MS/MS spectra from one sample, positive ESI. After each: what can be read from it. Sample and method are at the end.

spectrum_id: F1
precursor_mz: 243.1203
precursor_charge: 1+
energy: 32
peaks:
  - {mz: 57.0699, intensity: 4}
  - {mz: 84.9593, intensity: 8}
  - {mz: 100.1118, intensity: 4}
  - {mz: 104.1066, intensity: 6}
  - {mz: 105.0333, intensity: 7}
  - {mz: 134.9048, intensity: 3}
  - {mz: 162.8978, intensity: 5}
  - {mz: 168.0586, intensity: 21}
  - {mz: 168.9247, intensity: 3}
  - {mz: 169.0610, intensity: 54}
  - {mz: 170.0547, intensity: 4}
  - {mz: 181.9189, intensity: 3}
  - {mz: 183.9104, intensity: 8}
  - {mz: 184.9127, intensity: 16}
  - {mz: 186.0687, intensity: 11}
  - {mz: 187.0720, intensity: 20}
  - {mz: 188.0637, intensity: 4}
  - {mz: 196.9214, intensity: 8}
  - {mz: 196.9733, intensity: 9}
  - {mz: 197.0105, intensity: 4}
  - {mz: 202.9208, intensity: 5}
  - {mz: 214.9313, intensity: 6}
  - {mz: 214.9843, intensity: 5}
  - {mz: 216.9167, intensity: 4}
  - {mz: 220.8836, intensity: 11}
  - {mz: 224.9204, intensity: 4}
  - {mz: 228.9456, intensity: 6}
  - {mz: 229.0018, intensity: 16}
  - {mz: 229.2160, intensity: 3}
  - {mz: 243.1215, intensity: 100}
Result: By mass alone: 169.0610 C7H9N2O3+, 104.1066 C5H14NO+, 100.1118 C6H14N+, 57.0699 C4H9+. The spectrum may be mixed. RT 8.0 min.

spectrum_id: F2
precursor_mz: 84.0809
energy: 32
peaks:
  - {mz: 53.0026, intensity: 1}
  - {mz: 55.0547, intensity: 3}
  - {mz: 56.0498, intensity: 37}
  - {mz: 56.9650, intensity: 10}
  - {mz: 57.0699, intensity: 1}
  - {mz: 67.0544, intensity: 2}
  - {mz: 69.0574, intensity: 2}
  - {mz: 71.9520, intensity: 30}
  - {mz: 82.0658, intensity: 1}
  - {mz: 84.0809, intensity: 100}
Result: The ion is C5H10N+. A better scan would help confirm this. The spectrum may be mixed. RT 8.0 min.

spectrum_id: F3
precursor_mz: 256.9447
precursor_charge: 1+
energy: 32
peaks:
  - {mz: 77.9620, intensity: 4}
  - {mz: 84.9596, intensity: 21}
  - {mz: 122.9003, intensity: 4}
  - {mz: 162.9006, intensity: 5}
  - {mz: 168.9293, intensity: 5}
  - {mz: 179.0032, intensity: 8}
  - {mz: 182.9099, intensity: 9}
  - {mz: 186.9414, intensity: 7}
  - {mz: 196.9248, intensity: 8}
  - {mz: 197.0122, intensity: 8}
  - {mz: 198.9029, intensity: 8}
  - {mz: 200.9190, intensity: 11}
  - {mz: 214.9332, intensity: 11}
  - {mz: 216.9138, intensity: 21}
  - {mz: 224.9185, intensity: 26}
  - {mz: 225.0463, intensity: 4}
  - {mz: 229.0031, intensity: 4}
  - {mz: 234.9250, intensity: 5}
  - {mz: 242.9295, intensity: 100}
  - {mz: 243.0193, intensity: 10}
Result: Reads as inorganic or metal-containing ion. (p = 0.80). RT 8.0 min.

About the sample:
Species: Homo sapiens
Acquired on: Thermo Q Exactive HF-X Orbitrap
Preparation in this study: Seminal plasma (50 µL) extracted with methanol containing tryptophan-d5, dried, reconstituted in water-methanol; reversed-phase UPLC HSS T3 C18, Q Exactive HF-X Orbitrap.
Run details: clinical group: low semen quality; birth outcome: Not-live birth; material: seminal plasma; seminal quality: LSQ
Study: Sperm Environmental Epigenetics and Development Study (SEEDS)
